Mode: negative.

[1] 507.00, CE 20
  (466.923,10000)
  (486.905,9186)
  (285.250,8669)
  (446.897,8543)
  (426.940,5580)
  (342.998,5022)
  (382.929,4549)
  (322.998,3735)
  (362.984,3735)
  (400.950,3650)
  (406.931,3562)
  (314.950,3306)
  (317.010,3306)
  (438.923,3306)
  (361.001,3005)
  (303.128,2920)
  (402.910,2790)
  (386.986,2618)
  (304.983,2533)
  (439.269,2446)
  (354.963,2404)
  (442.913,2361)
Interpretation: Reads as inorganic or metal-containing ion. It comes off at 8.3 min.

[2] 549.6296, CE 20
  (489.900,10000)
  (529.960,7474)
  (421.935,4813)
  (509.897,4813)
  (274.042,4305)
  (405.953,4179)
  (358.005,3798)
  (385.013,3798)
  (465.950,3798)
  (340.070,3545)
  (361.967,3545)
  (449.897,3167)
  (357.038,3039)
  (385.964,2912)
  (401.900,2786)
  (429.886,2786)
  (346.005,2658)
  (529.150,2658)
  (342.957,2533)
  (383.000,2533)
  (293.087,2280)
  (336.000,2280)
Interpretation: Reads as inorganic or metal-containing ion. It comes off at 8.4 min.

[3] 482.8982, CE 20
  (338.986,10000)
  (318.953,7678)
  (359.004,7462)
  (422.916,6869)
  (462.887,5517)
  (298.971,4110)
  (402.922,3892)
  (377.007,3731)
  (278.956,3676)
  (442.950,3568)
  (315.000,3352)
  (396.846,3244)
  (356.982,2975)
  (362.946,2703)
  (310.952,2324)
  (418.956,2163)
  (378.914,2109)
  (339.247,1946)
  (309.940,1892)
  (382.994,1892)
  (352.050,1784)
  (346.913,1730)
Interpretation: Reads as inorganic or metal-containing ion. It comes off at 8.4 min.

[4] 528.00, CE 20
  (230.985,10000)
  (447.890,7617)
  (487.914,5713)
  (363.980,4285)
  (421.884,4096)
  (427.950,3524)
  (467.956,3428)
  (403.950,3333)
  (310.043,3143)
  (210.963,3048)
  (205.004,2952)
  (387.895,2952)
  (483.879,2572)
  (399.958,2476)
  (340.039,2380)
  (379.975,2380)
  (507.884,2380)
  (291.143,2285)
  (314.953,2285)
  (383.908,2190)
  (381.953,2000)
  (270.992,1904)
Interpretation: Reads as inorganic or metal-containing ion. It comes off at 8.5 min.

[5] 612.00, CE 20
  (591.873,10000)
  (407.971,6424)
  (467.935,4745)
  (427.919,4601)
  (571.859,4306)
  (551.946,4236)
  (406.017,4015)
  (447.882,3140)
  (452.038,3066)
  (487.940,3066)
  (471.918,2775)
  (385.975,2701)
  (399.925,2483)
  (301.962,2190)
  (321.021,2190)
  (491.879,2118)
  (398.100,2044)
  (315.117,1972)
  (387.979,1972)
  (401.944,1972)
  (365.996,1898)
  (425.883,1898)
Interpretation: Reads as inorganic or metal-containing ion. It comes off at 8.5 min.

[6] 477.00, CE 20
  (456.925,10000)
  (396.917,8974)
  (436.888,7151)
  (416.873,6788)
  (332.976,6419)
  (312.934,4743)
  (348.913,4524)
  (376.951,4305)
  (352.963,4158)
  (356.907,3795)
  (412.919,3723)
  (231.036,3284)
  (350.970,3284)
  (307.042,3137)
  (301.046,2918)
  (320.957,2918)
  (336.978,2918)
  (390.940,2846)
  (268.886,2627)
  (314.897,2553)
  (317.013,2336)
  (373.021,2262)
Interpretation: Reads as inorganic or metal-containing ion. It comes off at 8.7 min.

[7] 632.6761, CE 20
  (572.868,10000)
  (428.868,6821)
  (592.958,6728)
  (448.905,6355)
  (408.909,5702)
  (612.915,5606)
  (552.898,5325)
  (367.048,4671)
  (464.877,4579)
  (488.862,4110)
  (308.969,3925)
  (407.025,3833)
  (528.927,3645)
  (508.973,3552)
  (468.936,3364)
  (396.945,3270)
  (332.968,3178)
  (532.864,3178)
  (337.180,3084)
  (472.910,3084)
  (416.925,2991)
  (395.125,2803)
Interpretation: Reads as inorganic or metal-containing ion. It comes off at 8.7 min.

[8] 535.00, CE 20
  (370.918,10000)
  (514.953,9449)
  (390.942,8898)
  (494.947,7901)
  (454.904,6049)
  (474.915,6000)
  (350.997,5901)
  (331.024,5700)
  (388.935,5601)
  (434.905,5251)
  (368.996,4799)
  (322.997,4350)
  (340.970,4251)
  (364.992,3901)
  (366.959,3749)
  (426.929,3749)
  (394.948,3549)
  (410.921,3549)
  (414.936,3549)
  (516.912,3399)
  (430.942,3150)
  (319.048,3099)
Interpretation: Reads as inorganic or metal-containing ion. It comes off at 8.9 min.

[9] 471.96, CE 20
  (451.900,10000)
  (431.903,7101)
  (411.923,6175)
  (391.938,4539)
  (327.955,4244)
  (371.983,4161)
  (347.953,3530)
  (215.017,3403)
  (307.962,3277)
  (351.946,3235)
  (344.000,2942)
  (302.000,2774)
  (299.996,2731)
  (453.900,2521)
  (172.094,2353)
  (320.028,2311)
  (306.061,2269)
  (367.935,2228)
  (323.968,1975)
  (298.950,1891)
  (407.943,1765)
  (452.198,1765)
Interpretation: Reads as inorganic or metal-containing ion. It comes off at 8.9 min.

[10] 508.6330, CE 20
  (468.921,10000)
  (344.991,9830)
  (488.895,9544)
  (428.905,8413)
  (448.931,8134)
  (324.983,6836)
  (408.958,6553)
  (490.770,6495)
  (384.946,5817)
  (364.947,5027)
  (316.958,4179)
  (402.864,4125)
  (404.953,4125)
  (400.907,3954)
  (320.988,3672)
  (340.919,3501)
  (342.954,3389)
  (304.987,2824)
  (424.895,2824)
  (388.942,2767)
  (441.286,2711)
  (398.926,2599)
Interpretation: Reads as inorganic or metal-containing ion. It comes off at 9.0 min.

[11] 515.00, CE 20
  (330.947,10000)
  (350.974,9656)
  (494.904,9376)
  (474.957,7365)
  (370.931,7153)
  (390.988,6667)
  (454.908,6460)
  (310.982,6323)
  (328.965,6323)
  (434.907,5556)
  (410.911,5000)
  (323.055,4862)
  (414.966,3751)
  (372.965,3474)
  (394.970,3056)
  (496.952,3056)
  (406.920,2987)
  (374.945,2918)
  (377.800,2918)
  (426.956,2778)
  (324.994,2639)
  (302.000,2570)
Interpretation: Reads as inorganic or metal-containing ion. It comes off at 9.1 min.

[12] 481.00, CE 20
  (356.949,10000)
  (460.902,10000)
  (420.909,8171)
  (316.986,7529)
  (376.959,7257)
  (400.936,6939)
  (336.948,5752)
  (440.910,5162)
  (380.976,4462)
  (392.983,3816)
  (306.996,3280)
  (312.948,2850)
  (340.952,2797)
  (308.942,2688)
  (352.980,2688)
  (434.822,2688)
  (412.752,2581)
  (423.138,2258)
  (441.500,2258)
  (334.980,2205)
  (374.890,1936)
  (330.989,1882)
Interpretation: Reads as inorganic or metal-containing ion. It comes off at 9.1 min.

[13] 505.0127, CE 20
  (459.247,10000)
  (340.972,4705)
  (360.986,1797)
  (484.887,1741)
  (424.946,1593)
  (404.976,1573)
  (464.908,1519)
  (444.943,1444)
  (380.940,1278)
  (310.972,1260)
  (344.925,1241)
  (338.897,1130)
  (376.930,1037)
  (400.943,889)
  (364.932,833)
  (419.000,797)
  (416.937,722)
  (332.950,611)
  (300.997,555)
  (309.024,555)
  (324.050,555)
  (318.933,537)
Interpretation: Reads as inorganic or metal-containing ion. It comes off at 9.1 min.

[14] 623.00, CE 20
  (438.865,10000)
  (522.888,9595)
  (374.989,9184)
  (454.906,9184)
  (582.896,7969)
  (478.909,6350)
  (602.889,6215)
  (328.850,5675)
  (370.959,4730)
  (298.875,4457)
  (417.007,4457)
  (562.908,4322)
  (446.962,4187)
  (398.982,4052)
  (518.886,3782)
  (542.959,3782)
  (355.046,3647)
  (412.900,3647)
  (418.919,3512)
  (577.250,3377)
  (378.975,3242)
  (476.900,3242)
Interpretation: Reads as inorganic or metal-containing ion. It comes off at 9.2 min.

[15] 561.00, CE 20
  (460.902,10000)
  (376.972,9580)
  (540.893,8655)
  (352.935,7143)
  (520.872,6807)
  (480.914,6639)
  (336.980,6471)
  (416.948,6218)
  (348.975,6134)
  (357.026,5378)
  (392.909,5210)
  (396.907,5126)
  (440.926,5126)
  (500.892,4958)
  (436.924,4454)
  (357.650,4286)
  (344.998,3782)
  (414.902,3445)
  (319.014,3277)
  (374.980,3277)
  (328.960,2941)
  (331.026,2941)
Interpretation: Reads as inorganic or metal-containing ion. It comes off at 9.2 min.

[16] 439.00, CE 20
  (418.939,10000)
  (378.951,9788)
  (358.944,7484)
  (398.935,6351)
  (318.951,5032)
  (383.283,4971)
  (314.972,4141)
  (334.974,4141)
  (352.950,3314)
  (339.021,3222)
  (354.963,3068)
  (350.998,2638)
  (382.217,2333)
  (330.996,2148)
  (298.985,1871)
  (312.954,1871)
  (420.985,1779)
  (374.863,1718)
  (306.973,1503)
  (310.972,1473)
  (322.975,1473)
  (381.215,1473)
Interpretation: Reads as inorganic or metal-containing ion. It comes off at 9.2 min.

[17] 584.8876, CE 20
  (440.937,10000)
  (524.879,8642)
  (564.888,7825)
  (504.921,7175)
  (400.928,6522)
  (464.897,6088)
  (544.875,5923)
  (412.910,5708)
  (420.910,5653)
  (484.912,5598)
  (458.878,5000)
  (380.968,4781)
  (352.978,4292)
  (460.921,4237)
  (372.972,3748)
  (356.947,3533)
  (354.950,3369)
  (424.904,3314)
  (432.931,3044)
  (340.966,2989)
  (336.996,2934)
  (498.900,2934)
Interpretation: Reads as inorganic or metal-containing ion. It comes off at 9.3 min.

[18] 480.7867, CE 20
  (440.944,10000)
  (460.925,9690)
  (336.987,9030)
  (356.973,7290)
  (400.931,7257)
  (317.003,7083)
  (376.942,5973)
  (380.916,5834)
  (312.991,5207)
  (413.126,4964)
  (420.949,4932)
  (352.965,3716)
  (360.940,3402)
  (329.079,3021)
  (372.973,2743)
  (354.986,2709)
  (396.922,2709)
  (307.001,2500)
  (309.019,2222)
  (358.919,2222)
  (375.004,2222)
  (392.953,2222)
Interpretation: Reads as inorganic or metal-containing ion. It comes off at 9.4 min.

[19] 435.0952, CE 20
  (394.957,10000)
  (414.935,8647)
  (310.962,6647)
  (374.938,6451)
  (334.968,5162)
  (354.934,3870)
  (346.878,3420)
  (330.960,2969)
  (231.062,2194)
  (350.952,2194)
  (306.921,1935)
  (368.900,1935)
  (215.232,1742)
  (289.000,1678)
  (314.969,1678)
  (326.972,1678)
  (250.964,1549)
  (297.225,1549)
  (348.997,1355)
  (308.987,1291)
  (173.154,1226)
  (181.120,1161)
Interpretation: Reads as inorganic or metal-containing ion. It comes off at 9.4 min.

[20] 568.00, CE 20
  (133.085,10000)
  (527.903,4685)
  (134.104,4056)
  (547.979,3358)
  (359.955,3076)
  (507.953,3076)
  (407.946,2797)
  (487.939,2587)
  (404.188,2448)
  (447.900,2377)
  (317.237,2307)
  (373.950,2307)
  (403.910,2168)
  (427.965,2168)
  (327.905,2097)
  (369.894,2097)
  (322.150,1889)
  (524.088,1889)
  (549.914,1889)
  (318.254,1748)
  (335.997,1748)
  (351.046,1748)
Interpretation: Reads as inorganic or metal-containing ion. It comes off at 9.5 min.

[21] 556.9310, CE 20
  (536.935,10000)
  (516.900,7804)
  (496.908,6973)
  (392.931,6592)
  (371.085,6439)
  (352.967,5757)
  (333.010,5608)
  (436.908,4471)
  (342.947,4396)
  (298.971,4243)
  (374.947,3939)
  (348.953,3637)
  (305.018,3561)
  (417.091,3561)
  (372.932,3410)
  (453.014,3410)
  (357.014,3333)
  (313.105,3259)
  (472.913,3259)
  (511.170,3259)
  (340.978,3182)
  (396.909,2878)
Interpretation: Reads as inorganic or metal-containing ion. It comes off at 9.5 min.

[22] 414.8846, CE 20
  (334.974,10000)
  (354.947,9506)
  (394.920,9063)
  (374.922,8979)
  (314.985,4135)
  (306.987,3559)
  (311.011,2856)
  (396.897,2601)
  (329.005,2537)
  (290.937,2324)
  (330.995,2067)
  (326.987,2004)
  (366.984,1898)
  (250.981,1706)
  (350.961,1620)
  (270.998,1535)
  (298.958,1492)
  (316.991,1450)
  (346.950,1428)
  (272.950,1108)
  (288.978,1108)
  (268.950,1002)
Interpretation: Reads as inorganic or metal-containing ion. It comes off at 9.6 min.

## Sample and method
Sample origin: Mus musculus
Mass spectrometer: ABI Sciex 5500 QTrap
Preparation in this study: Lens homogenized in PBS, chloroform/methanol extraction with NaCl phase separation, dried organic phase reconstituted in chloroform/methanol; reversed-phase C18 LC, negative mode on ABI Sciex 5500 QTrap (EMS with IDA, precursor scans).
This injection: genotype: wild type; time: embryonic day 18.5; material: embryonic eye lens; method: precursor scan 283, negative mode, C18; chromatography: Reversed phase; Thermo Accucore C18 (100 x 4.6mm, 2um)
Dataset: Deficiency in glutathione peroxidase 4 (GPX4) results in abnormal lens development and newborn cataract
